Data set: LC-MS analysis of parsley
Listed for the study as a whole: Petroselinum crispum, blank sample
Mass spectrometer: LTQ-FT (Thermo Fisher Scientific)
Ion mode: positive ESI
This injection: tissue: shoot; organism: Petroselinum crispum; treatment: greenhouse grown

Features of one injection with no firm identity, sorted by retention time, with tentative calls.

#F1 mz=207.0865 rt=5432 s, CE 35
151.0966,100 C6H15O4+
145.1224,35
189.0759,21 C8H13O5+
189.1640,20
133.0861,16 C6H13O3+
147.0653,9 C6H11O4+
176.0834,9
C8H15O6+; most likely C8H14O6 as [M+H]+. No structure assigned.

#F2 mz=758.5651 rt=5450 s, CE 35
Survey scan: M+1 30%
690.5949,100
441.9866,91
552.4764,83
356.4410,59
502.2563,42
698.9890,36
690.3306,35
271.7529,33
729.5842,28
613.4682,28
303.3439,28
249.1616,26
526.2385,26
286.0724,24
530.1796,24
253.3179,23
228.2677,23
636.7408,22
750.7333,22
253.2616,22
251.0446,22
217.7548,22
Best ion formula, uncertain: C42H81NO8P+. A better scan would help confirm this. Some main peaks are unassigned, so the spectrum may be mixed.

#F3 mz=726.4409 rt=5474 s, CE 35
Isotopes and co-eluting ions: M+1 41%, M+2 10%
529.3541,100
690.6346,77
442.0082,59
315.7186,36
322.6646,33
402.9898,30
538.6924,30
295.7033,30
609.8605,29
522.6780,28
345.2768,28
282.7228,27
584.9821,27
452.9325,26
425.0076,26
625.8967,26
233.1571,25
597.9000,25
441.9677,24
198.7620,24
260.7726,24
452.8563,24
Best ion formula, uncertain: C38H64NO12+. Some main peaks are unassigned, so the spectrum may be mixed.

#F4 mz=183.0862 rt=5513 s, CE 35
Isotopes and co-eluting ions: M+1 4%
147.0653,100 C6H11O4+
165.0758,98 C6H13O5+
141.9586,43
138.9721,26
165.0912,16
165.0546,7
98.9174,7
90.9937,6
105.0278,6
109.0338,5
125.0665,5
165.2003,5
98.9137,5
176.2009,5
105.0308,5
80.9658,5
125.0579,4
109.0495,4 C3H9O4+
[M+H]+ of C6H14O6; probably Mannitol, OCC(O)C(O)C(O)C(O)CO or a near isomer.
Ranked candidates for C6H14O6 [M+H]+: Mannitol, OCC(O)C(O)C(O)C(O)CO, p=78%; none of these, p=22%

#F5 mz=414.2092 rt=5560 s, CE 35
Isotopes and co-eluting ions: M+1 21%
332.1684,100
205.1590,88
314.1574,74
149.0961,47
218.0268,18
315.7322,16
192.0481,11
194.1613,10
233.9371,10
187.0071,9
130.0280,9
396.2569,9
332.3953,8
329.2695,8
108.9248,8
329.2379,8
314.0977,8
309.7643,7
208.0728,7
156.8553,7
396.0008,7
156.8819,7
No confident match or formula.

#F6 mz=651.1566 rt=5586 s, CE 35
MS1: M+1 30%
519.1144,100 C24H23O13+
271.0605,87 C15H11O5+
433.1144,9 C21H21O10+
565.1568,7 C26H29O14+
475.1233,6 C23H23O11+
442.0082,6
502.2878,4
C29H31O17+; most likely C29H30O17 as [M+H]+. No structure assigned.

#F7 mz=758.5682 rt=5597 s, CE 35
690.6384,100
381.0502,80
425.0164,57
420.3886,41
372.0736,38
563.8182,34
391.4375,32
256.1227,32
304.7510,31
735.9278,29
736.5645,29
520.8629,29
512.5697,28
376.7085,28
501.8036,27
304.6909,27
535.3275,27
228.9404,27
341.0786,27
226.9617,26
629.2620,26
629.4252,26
Best ion formula, uncertain: C42H81NO8P+. Some main peaks are unassigned, so the spectrum may be mixed.

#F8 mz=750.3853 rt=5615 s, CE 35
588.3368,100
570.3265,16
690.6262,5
Ranked ion formulas (unconfirmed): C42H56NO11+ (51% of fragment height).

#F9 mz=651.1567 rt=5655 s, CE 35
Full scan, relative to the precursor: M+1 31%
519.1144,100 C24H23O13+
271.0607,90 C15H11O5+
565.1549,8 C26H29O14+
433.1150,8 C21H21O10+
475.1244,6 C23H23O11+
C29H31O17+; most likely C29H30O17 as [M+H]+. No structure assigned.

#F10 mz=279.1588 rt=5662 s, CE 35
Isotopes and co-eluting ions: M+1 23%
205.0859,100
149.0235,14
Ranked ion formulas (unconfirmed): C16H23O4+ (63% of fragment height). If right, neutral C16H22O4, [M+H]+. Assuming C16H23O4+: main product ions: 205.0859 C12H13O3+, 149.0235 C8H5O3+.

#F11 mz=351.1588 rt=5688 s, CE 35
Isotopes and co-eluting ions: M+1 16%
191.0340,100 C10H7O4+
229.0497,54 C13H9O4+
177.0546,27 C10H9O3+
193.0495,21 C10H9O4+
323.1652,10 C21H23O3+
333.1480,9 C22H21O3+
163.9145,5
Best ion formula, uncertain: C22H23O4+.

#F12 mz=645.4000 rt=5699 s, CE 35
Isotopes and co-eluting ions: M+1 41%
627.3892,100 C37H55O8+
433.2585,80 C25H37O6+
609.3798,60 C37H53O7+
341.2109,33 C22H29O3+
581.6166,25
571.3651,23 C34H51O7+
501.3568,20 C31H49O5+
415.2514,18
625.4832,17
442.0397,13
433.0986,12
269.1756,12 C15H25O4+
290.0732,11
627.8561,11
575.6924,10
240.2386,10
609.0423,9
166.9506,9
433.1782,9
455.0702,9
240.7735,9
543.7120,9
Best ion formula, uncertain: C37H57O9+.

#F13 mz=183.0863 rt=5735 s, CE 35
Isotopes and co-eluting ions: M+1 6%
165.0759,100 C6H13O5+
147.0653,89 C6H11O4+
141.9586,17
138.9721,14
123.0807,6
123.9725,5
125.0634,4
[M+H]+ of C6H14O6; a weak lead is Mannitol, OCC(O)C(O)C(O)C(O)CO or something close to it.
Ranked candidates for C6H14O6 [M+H]+: Mannitol, OCC(O)C(O)C(O)C(O)CO, p=56%; none of these, p=44%

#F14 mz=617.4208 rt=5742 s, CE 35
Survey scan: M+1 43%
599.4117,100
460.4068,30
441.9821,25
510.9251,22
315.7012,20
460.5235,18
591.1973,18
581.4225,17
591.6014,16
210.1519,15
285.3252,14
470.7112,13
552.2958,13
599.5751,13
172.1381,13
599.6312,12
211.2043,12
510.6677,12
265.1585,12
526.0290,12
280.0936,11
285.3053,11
Mass differences fit H2O to 599.4117. Ranked ion formulas (unconfirmed): C40H57O5+ (27% of fragment height). Assuming C40H57O5+: peaks explained: 599.4117 C40H55O4+, 265.1585 C19H21O+.

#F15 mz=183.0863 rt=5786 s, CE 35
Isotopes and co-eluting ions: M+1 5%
165.0759,100 C6H13O5+
147.0653,82 C6H11O4+
165.0911,34
138.9721,18
141.9585,17
149.0963,11
165.1273,6
107.1446,5
128.8567,4
61.0124,4
[M+H]+ of C6H14O6; probably Mannitol, OCC(O)C(O)C(O)C(O)CO or a near isomer.
Ranked candidates for C6H14O6 [M+H]+: Mannitol, OCC(O)C(O)C(O)C(O)CO, p=76%; none of these, p=24%
